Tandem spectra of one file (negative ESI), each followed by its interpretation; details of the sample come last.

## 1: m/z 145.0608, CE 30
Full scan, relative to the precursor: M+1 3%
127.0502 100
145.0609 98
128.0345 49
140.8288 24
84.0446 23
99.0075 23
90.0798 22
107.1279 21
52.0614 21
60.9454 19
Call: C5H9N2O3-; most likely C5H10N2O3 as [M-H]-. No structure assigned. Confidence 0.86. Retention 544 s.
Structure candidates for C5H10N2O3 [M-H]-, most likely first: Glutamine, NC(=O)CCC(N)C(=O)O: 24%; Ala-gly, CC(N)C(=O)NCC(=O)O: 8%; other: 68%
Peaks: m/z 145.0609 C5H9N2O3- (precursor); m/z 128.0345 C5H6NO3- (loss of NH3); m/z 127.0502 C5H7N2O2- (loss of H2O); m/z 99.0075 C4H3O3- (loss of CH6N2); m/z 84.0446 C4H6NO- (loss of CH3NO2)

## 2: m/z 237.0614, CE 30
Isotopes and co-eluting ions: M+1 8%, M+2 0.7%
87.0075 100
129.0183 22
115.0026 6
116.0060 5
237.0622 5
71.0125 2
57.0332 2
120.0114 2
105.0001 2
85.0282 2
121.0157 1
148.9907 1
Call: Tentatively O=C(O)C(=O)CC(O)C(O)C(O)C(O)CO (C8H14O8, [M-H]-). Confidence 0.52. Retention 545 s.
Structure candidates for C8H14O8 [M-H]-, most likely first: O=C(O)C(=O)CC(O)C(O)C(O)C(O)CO: 52%; 3-Deoxy-manno-oct-2-ulosonic acid, O=C(O)C1(O)CC(O)C(O)C(C(O)CO)O1: 26%; other: 22%
Peaks: m/z 129.0183 C5H5O4-; m/z 115.0026 C4H3O4-; m/z 87.0075 C3H3O3-

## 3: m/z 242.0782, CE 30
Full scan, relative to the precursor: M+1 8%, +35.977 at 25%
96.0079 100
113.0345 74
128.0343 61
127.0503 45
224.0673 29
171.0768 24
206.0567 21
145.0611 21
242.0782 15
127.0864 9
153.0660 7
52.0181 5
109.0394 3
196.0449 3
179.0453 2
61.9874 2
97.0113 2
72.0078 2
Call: Likely gamma-Glutamyl-beta-cyanoalanine, N#CCC(NC(=O)CCC(N)C(=O)O)C(=O)O (C9H13N3O5, [M-H]-). Confidence 0.81. Retention 547 s.
Structure candidates for C9H13N3O5 [M-H]-, most likely first: gamma-Glutamyl-beta-cyanoalanine, N#CCC(NC(=O)CCC(N)C(=O)O)C(=O)O: 81%; other: 19%
Peaks: m/z 242.0782 C9H12N3O5- (precursor); m/z 224.0673 C9H10N3O4- (loss of H2O); m/z 206.0567 C9H8N3O3- (loss of 2 H2O); m/z 171.0768 C7H11N2O3- (loss of C2HNO2); m/z 153.0660 C7H9N2O2- (loss of C2H3NO3); m/z 145.0611 C5H9N2O3- (loss of C4H3NO2); m/z 128.0343 C5H6NO3- (*C(=O)CCC(N)C(=O)O); m/z 127.0864 C6H11N2O-; m/z 127.0503 C5H7N2O2-; m/z 113.0345 C4H5N2O2- (*NC(CC#N)C(=O)O); m/z 96.0079 C4H2NO2-; m/z 52.0181 C3H2N-

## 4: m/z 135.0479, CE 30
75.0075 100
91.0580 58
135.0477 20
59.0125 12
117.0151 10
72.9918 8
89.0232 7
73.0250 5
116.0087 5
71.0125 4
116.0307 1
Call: Mass differences fit CO2 to 91.0580. Low-mass fragments fit 59.0125 C2H3O2-. No confident formula. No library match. The spectrum may be mixed. Retention 548 s.

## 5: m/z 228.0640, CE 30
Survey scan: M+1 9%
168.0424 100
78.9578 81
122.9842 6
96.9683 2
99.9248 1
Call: Likely Phosphocholine, C[N+](C)(C)CCOP(=O)([O-])O (C5H14NO4P, [M+HCOO]-). Confidence 0.88. Retention 548 s.
Structure candidates, most likely first: Phosphocholine, C[N+](C)(C)CCOP(=O)([O-])O as [M+HCOO]-: 88%; Demanyl phosphate, CN(C)CCOP(=O)(O)O as [M+CH3COO]-: 3%; other: 9%
Peaks: m/z 168.0424 C4H11NO4P- (*[N+](C)(C)CCOP(=O)([O-])O); m/z 122.9842 C2H4O4P-; m/z 78.9578 O3P- metaphosphate

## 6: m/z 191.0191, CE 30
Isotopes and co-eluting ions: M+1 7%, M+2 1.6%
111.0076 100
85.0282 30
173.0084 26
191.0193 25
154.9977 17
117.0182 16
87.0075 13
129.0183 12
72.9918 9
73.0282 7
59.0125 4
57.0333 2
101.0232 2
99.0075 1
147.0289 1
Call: Likely Citric acid, O=C(O)CC(O)(CC(=O)O)C(=O)O or a close isomer (C6H8O7, [M-H]-). Likely class: Carboxylic acids and derivatives. Confidence 0.80. Retention 548 s.
Structure candidates for C6H8O7 [M-H]-, most likely first: Citric acid, O=C(O)CC(O)(CC(=O)O)C(=O)O: 45%; other: 55%
Peaks: m/z 191.0193 C6H7O7- (precursor); m/z 173.0084 C6H5O6- (loss of H2O); m/z 129.0183 C5H5O4- (loss of CH2O3); m/z 117.0182 C4H5O4- (loss of C2H2O3); m/z 111.0076 C5H3O3- (loss of CH4O4); m/z 87.0075 C3H3O3-; m/z 85.0282 C4H5O2-; m/z 73.0282 C3H5O2-; m/z 72.9918 C2HO3-

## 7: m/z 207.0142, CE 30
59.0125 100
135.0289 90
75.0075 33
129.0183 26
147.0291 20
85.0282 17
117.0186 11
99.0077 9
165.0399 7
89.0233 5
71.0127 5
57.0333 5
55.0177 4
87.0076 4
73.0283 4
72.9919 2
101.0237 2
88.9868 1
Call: C6H7O8-; most likely C6H8O8 as [M-H]-. No structure assigned. Confidence 0.84. The spectrum may be mixed. Retention 549 s.
Structure candidates for C6H8O8 [M-H]-, most likely first: 3,4-dihydroxy-2-oxalooxybutanoic acid, O=C(O)C(=O)OC(C(=O)O)C(O)CO: 29%; other: 71%
Peaks: m/z 135.0289 C4H7O5- (loss of C2O3); m/z 129.0183 C5H5O4- (loss of CH2O4); m/z 117.0186 C4H5O4- (loss of C2H2O4); m/z 99.0077 C4H3O3-; m/z 89.0233 C3H5O3-; m/z 87.0076 C3H3O3-; m/z 85.0282 C4H5O2-; m/z 75.0075 C2H3O3-; m/z 71.0127 C3H3O2-; m/z 59.0125 C2H3O2-; m/z 57.0333 C3H5O-; m/z 55.0177 C3H3O-

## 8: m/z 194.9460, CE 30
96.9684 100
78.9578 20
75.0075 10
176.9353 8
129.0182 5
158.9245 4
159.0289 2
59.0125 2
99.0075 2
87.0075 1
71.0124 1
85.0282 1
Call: Reads as inorganic or metal-containing ion. Confidence 0.80. The spectrum may be mixed. Retention 550 s.

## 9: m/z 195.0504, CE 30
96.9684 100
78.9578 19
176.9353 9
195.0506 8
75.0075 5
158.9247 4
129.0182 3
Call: Best ion formula, uncertain: C6H11O7-. Some main peaks are unassigned, so the spectrum may be mixed. The spectrum may be mixed. Retention 550 s.

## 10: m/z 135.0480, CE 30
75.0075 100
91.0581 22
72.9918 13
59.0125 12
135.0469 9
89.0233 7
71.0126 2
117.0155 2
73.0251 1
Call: Low-mass fragments fit 59.0125 C2H3O2-. No confident formula. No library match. The spectrum may be mixed. Retention 551 s.

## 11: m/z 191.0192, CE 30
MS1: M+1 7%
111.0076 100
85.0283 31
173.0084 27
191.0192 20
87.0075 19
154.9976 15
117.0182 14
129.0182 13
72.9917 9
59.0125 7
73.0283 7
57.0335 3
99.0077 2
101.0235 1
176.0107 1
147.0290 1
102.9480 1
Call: Likely Citric acid, O=C(O)CC(O)(CC(=O)O)C(=O)O or a close isomer (C6H8O7, [M-H]-). Likely class: Carboxylic acids and derivatives. Confidence 0.80. Retention 552 s.
Structure candidates for C6H8O7 [M-H]-, most likely first: Citric acid, O=C(O)CC(O)(CC(=O)O)C(=O)O: 45%; other: 55%
Peaks: m/z 191.0192 C6H7O7- (precursor); m/z 173.0084 C6H5O6- (loss of H2O); m/z 129.0182 C5H5O4- (loss of CH2O3); m/z 117.0182 C4H5O4- (loss of C2H2O3); m/z 111.0076 C5H3O3- (loss of CH4O4); m/z 87.0075 C3H3O3-; m/z 85.0283 C4H5O2-; m/z 73.0283 C3H5O2-; m/z 72.9917 C2HO3-; m/z 59.0125 C2H3O2-

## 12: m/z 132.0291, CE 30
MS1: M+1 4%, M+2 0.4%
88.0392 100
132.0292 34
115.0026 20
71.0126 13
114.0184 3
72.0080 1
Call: Tentatively Aspartic acid, NC(CC(=O)O)C(=O)O (C4H7NO4, [M-H]-). Confidence 0.55. Retention 554 s.
Structure candidates for C4H7NO4 [M-H]-, most likely first: Aspartic acid, NC(CC(=O)O)C(=O)O: 55%; other: 45%
Peaks: m/z 132.0292 C4H6NO4- (precursor); m/z 115.0026 C4H3O4- (loss of NH3); m/z 88.0392 C3H6NO2- (loss of CO2); m/z 71.0126 C3H3O2- (loss of CH3NO2)

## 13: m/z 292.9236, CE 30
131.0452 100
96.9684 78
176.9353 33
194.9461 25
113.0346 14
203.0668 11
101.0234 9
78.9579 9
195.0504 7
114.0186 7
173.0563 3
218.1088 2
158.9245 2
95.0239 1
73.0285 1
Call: Mass differences fit H3PO4 to 194.9461. No confident formula. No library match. Retention 554 s.

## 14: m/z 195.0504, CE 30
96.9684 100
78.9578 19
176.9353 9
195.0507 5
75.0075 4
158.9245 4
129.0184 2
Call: Best ion formula, uncertain: C6H11O7-. Some main peaks are unassigned, so the spectrum may be mixed. The spectrum may be mixed. Retention 554 s.

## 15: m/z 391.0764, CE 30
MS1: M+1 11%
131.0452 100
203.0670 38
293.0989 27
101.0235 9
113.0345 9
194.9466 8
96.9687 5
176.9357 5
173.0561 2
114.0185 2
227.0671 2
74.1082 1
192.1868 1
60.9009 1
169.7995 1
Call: Mass differences fit H3PO4 to 293.0989. Low-mass fragments fit 101.0235 C4H5O3-. No confident formula. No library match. Retention 554 s.

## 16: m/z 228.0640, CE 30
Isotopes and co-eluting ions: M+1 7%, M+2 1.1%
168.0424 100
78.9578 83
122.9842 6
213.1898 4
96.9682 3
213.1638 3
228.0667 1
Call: Likely Phosphocholine, C[N+](C)(C)CCOP(=O)([O-])O (C5H14NO4P, [M+HCOO]-). Confidence 0.88. Retention 555 s.
Structure candidates, most likely first: Phosphocholine, C[N+](C)(C)CCOP(=O)([O-])O as [M+HCOO]-: 88%; Demanyl phosphate, CN(C)CCOP(=O)(O)O as [M+CH3COO]-: 3%; other: 9%
Peaks: m/z 168.0424 C4H11NO4P- (*[N+](C)(C)CCOP(=O)([O-])O); m/z 122.9842 C2H4O4P-; m/z 78.9578 O3P- metaphosphate

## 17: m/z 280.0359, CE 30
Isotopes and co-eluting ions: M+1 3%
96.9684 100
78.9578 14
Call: Reads as inorganic or metal-containing ion. This scan alone may not settle the call. Confidence 0.78. Retention 555 s.

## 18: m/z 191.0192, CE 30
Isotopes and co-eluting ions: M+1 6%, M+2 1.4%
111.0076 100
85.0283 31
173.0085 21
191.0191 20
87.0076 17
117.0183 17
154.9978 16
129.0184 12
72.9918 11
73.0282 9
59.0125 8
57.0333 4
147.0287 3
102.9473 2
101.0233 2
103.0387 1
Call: Likely Citric acid, O=C(O)CC(O)(CC(=O)O)C(=O)O or a close isomer (C6H8O7, [M-H]-). Confidence 0.80. Retention 556 s.
Structure candidates for C6H8O7 [M-H]-, most likely first: Citric acid, O=C(O)CC(O)(CC(=O)O)C(=O)O: 45%; other: 55%
Peaks: m/z 191.0191 C6H7O7- (precursor); m/z 173.0085 C6H5O6- (loss of H2O); m/z 129.0184 C5H5O4- (loss of CH2O3); m/z 117.0183 C4H5O4- (loss of C2H2O3); m/z 111.0076 C5H3O3- (loss of CH4O4); m/z 87.0076 C3H3O3-; m/z 85.0283 C4H5O2-; m/z 73.0282 C3H5O2-; m/z 72.9918 C2HO3-; m/z 59.0125 C2H3O2-; m/z 57.0333 C3H5O-

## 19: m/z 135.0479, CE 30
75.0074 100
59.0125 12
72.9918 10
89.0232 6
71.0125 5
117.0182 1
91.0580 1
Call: Low-mass fragments fit 59.0125 C2H3O2-. No confident formula. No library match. The spectrum may be mixed. Retention 556 s.

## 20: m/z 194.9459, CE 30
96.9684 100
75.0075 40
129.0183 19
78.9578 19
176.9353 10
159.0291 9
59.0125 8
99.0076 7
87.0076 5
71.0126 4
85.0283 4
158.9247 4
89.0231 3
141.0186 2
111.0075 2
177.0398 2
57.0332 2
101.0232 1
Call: Likely salt cluster ion: C2H5O6PK-. Confidence 0.97. The spectrum may be mixed. Retention 557 s.

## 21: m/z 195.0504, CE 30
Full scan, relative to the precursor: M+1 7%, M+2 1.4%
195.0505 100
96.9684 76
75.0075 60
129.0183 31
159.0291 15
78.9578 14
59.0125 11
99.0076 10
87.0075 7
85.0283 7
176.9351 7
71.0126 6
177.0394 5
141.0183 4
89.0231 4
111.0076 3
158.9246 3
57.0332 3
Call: Likely Gluconic acid, O=C(O)C(O)C(O)C(O)C(O)CO or a close isomer (C6H12O7, [M-H]-). Confidence 0.89. Retention 557 s.
Structure candidates for C6H12O7 [M-H]-, most likely first: Gluconic acid, O=C(O)C(O)C(O)C(O)C(O)CO: 89%; other: 11%
Peaks: m/z 195.0505 C6H11O7- (precursor); m/z 177.0394 C6H9O6- (loss of H2O); m/z 159.0291 C6H7O5- (loss of 2 H2O); m/z 141.0183 C6H5O4- (loss of 3 H2O); m/z 129.0183 C5H5O4- (loss of CH6O3); m/z 111.0076 C5H3O3- (loss of CH8O4); m/z 99.0076 C4H3O3- (loss of C2H8O4); m/z 89.0231 C3H5O3-; m/z 87.0075 C3H3O3-; m/z 85.0283 C4H5O2-; m/z 75.0075 C2H3O3-; m/z 71.0126 C3H3O2-; m/z 59.0125 C2H3O2-

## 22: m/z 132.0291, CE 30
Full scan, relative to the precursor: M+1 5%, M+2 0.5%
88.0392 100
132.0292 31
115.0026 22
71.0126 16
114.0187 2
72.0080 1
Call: Tentatively Aspartic acid, NC(CC(=O)O)C(=O)O (C4H7NO4, [M-H]-). Confidence 0.55. Retention 557 s.
Structure candidates for C4H7NO4 [M-H]-, most likely first: Aspartic acid, NC(CC(=O)O)C(=O)O: 55%; other: 45%
Peaks: m/z 132.0292 C4H6NO4- (precursor); m/z 115.0026 C4H3O4- (loss of NH3); m/z 88.0392 C3H6NO2- (loss of CO2); m/z 71.0126 C3H3O2- (loss of CH3NO2)

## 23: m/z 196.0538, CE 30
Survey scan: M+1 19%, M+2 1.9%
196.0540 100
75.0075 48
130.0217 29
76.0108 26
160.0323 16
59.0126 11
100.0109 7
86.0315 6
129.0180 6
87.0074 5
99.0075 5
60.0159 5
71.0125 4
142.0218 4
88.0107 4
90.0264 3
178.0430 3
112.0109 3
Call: Best ion formula, uncertain: C6H11O7-. What was isolated is the M+1 isotope of that ion. Retention 558 s.

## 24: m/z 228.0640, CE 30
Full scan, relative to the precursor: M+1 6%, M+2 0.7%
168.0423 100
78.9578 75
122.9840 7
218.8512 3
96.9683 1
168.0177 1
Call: Likely Phosphocholine, C[N+](C)(C)CCOP(=O)([O-])O (C5H14NO4P, [M+HCOO]-). Confidence 0.88. Retention 558 s.
Structure candidates, most likely first: Phosphocholine, C[N+](C)(C)CCOP(=O)([O-])O as [M+HCOO]-: 88%; Demanyl phosphate, CN(C)CCOP(=O)(O)O as [M+CH3COO]-: 3%; other: 9%
Peaks: m/z 168.0423 C4H11NO4P- (*[N+](C)(C)CCOP(=O)([O-])O); m/z 122.9840 C2H4O4P-; m/z 78.9578 O3P- metaphosphate

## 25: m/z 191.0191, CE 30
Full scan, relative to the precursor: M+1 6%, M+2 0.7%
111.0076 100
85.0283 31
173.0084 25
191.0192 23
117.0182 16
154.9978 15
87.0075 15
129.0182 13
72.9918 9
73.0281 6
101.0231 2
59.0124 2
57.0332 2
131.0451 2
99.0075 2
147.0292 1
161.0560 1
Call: Likely Citric acid, O=C(O)CC(O)(CC(=O)O)C(=O)O or a close isomer (C6H8O7, [M-H]-). Confidence 0.80. Retention 559 s.
Structure candidates for C6H8O7 [M-H]-, most likely first: Citric acid, O=C(O)CC(O)(CC(=O)O)C(=O)O: 45%; other: 55%
Peaks: m/z 191.0192 C6H7O7- (precursor); m/z 173.0084 C6H5O6- (loss of H2O); m/z 129.0182 C5H5O4- (loss of CH2O3); m/z 117.0182 C4H5O4- (loss of C2H2O3); m/z 111.0076 C5H3O3- (loss of CH4O4); m/z 87.0075 C3H3O3-; m/z 85.0283 C4H5O2-; m/z 73.0281 C3H5O2-; m/z 72.9918 C2HO3-

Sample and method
Organism or sample type: Arabidopsis thaliana
MS platform: Thermo Q Exactive HF hybrid Orbitrap
This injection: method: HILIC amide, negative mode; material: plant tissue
Project: Arabidopsis Nit1 knockout metabolomics
